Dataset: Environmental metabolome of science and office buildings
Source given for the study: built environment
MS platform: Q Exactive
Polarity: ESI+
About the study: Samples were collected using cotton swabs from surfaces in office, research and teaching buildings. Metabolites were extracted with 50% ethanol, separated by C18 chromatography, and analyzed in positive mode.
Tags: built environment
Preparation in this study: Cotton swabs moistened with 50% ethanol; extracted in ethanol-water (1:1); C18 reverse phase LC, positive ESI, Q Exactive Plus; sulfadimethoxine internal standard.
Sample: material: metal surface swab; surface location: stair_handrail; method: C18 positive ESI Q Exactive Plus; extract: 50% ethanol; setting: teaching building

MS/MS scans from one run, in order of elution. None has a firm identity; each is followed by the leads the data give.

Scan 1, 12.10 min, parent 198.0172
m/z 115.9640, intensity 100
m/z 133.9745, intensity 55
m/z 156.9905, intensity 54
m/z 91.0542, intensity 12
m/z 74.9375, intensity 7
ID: Likely inorganic or metal-containing ion.

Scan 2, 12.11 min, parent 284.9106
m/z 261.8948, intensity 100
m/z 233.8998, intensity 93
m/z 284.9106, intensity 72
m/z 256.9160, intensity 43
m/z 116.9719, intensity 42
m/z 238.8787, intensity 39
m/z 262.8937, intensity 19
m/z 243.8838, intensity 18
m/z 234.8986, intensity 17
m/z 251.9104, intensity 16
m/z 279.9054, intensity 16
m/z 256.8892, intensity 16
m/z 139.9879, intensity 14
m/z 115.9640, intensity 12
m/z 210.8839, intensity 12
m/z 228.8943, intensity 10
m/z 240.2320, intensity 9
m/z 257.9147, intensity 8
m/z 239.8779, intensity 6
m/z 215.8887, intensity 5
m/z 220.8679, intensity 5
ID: Likely inorganic or metal-containing ion.

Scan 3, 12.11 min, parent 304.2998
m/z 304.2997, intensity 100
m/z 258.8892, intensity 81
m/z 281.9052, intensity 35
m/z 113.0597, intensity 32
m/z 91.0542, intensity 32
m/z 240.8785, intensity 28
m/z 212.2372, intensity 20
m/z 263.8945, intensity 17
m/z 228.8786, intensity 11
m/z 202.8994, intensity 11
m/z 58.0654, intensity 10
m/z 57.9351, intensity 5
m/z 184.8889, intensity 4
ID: Composition C21H38N+; not identified further. Much of the strong signal is not assigned to this ion.
